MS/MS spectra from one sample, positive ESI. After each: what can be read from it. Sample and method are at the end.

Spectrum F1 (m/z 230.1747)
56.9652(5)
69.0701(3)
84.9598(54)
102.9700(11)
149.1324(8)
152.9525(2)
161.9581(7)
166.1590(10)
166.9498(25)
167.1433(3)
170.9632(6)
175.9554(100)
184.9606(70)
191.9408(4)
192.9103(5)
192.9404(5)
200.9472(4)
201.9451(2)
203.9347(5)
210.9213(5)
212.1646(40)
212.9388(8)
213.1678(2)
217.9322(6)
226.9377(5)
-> Best ion formula, uncertain: C12H24NO3+. Some main peaks are unassigned, so the spectrum may be mixed. Eluted at 4.0 min.

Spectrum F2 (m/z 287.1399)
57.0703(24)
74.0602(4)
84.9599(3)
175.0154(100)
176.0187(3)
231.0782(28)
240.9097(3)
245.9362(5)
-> Likely formula C14H23O4P ([M+H]+, ion C14H24O4P+). A better scan would help confirm this. Confidence 0.90. Eluted at 4.4 min.
Peak assignments: 231.0782: C10H16O4P+ loss of C4H8 | 175.0154: C6H8O4P+ | 57.0703: C4H9+
Possible structures for C14H23O4P [M+H]+ (probability): 0.27 (2,4-ditert-butylphenyl) dihydrogen phosphate, CC(C)(C)c1ccc(OP(=O)(O)O)c(C(C)(C)C)c1 | 0.04 (3,5-ditert-butylphenyl) dihydrogen phosphate, CC(C)(C)c1cc(OP(=O)(O)O)cc(C(C)(C)C)c1 | 0.69 not listed

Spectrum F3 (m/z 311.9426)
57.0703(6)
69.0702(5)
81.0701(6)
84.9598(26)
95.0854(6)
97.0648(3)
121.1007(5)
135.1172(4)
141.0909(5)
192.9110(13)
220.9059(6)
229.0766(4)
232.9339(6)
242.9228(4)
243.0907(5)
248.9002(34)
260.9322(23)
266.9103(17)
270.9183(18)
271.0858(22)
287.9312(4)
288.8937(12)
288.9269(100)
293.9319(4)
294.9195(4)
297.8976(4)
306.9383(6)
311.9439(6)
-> Small ions: 95.0854 C7H11+, 81.0701 C6H9+, 57.0703 C4H9+. Eluted at 4.5 min.

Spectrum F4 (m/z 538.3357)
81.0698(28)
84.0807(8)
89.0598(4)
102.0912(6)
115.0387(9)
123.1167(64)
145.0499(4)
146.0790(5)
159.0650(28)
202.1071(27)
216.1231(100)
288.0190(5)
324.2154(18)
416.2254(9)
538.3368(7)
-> Small ions: 123.1167 C9H15+, 115.0387 C5H7O3+, 84.0807 C5H10N+, 81.0698 C6H9+. Tentative formulas, best first: C27H49NNaO8+ 0.18. Eluted at 5.4 min.

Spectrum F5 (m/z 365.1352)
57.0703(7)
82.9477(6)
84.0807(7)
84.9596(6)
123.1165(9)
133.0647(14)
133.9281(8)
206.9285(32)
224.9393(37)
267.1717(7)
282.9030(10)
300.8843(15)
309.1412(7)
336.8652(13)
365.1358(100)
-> Small ions: 123.1165 C9H15+, 84.0807 C5H10N+, 57.0703 C4H9+. Eluted at 5.4 min.

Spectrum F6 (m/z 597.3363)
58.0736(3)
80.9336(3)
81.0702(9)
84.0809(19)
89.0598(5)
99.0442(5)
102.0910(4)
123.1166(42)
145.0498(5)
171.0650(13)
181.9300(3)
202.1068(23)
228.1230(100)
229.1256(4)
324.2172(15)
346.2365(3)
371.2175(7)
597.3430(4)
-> Small ions: 123.1166 C9H15+, 99.0442 C5H7O2+, 84.0809 C5H10N+, 81.0702 C6H9+. Tentative formulas, best first: C30H49N2O10+ 0.11. Eluted at 5.4 min.

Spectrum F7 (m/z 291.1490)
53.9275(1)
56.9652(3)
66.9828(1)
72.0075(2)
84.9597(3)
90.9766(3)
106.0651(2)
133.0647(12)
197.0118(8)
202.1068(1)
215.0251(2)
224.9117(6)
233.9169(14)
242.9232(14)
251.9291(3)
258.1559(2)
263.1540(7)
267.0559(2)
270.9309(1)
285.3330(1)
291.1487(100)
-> Neutral losses: CO to 263.1540. Small ions: 106.0651 C7H8N+, 72.0075 C2H2NO2+. Eluted at 5.8 min.

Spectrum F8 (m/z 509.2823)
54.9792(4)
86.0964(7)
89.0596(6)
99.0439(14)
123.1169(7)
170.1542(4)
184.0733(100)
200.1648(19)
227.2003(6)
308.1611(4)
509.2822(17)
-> Small ions: 123.1169 C9H15+, 89.0596 C4H9O2+, 86.0964 C5H12N+. Tentative formulas, best first: C24H42N2NaO8+ 0.13. Eluted at 5.8 min.

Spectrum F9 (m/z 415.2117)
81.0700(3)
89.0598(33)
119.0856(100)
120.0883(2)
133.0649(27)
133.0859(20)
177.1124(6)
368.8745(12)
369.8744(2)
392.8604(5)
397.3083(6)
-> Tentatively Dimethyldibenzylidene sorbitol, Cc1ccc(C2OC3COC(c4ccc(C)c(C)c4)OC3C(C(O)CO)O2)cc1C or a related isomer (C24H30O6, [M+H]+). Confidence 0.56. Eluted at 5.8 min.
Peak assignments: 133.0649: C9H9O+ | 119.0856: C9H11+
Possible structures for C24H30O6 [M+H]+ (probability): 0.30 Dimethyldibenzylidene sorbitol, Cc1ccc(C2OC3COC(c4ccc(C)c(C)c4)OC3C(C(O)CO)O2)cc1C | 0.08 CCc1ccc(C2OC3COC(c4ccc(CC)cc4)OC3C(C(O)CO)O2)cc1 | 0.06 Cc1ccc(C2OC3COC(c4ccc(C)cc4C)OC3C(C(O)CO)O2)c(C)c1 | 0.05 Cc1cc(C)cc(C2OC3COC(c4cc(C)cc(C)c4)OC3C(C(O)CO)O2)c1 | 0.04 Cc1ccc(C2OCC(C(O)C(O)C3COC(c4ccc(C)c(C)c4)O3)O2)cc1C | 0.47 not listed

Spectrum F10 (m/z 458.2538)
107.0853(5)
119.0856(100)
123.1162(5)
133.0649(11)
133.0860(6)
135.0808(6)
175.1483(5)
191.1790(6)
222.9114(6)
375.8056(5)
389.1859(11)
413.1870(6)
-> Small ions: 135.0808 C9H11O+, 133.0860 C6H13O3+, 119.0856 C9H11+. Eluted at 5.9 min.

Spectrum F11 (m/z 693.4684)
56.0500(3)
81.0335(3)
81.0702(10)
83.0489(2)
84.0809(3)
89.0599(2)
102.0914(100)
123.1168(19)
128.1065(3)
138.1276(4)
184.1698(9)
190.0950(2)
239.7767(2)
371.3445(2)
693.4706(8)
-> Small ions: 123.1168 C9H15+, 102.0914 C5H12NO+, 81.0702 C6H9+. Tentative formulas, best first: C38H65N2O9+ 0.30. Eluted at 6.0 min.

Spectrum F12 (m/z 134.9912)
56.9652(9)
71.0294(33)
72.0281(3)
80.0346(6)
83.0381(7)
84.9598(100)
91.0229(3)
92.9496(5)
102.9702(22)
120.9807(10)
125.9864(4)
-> Likely inorganic or metal-containing ion. A better scan would help confirm this. Confidence 0.78. Eluted at 6.2 min.

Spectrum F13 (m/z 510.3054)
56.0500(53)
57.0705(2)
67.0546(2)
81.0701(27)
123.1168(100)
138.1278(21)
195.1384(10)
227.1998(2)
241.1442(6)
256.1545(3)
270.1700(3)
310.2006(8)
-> Best ion formula, uncertain: C27H44NO8+. Confidence 0.85. Eluted at 6.4 min.
Peak assignments: 310.2006: C17H28NO4+ | 241.1442: C13H21O4+ | 195.1384: C12H19O2+ | 138.1278: C9H16N+ | 123.1168: C9H15+ | 81.0701: C6H9+ | 56.0500: C3H6N+

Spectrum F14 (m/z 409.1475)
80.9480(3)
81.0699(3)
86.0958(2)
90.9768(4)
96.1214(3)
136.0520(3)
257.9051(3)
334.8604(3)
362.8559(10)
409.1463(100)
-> Small ions: 86.0958 C5H12N+, 81.0699 C6H9+. Eluted at 6.4 min.

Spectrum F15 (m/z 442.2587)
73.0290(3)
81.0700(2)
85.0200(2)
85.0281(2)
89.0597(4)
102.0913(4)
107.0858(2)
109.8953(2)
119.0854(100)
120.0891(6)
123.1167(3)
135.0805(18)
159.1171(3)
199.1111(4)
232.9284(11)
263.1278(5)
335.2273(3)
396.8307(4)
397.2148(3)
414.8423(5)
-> Small ions: 135.0805 C9H11O+, 119.0854 C9H11+. Tentative formulas, best first: C26H36NO5+ 0.45. Eluted at 6.5 min.

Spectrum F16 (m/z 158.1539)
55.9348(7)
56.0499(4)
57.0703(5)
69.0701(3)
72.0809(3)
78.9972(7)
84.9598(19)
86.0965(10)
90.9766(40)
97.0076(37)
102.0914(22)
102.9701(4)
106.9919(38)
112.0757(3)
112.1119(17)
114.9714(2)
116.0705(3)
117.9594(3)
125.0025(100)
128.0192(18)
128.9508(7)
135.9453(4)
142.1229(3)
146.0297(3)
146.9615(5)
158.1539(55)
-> Best ion formula, uncertain: C9H20NO+. This spectrum alone may not be enough to confirm it. Some main peaks are unassigned, so the spectrum may be mixed. Eluted at 6.6 min.

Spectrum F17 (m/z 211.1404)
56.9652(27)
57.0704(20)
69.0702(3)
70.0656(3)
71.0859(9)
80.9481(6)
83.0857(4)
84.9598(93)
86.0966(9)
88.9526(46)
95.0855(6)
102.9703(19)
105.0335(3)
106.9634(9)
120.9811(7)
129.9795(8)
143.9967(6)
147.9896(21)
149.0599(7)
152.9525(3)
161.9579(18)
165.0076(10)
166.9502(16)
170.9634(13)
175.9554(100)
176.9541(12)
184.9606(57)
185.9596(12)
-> Small ions: 86.0966 C5H12N+, 71.0859 C5H11+, 57.0704 C4H9+. Eluted at 6.8 min.

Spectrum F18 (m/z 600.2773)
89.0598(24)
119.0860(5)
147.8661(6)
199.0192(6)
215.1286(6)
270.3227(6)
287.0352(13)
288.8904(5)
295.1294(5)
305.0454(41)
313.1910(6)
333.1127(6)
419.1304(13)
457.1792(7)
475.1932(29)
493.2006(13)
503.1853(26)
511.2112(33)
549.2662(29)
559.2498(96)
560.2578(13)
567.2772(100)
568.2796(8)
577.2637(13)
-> Small ions: 119.0860 C9H11+, 89.0598 C4H9O2+. Eluted at 7.1 min.

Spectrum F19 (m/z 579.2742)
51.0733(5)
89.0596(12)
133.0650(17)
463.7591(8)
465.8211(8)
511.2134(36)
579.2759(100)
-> Neutral losses: C5H8 to 511.2134. Small ions: 89.0596 C4H9O2+. Tentative formulas, best first: C37H39O6+ 0.27. Eluted at 7.2 min.

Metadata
MS platform: Q Exactive
Study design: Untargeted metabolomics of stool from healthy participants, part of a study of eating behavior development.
Run type: blank
Method: C18 RP-UHPLC, Q Exactive, positive mode
Project: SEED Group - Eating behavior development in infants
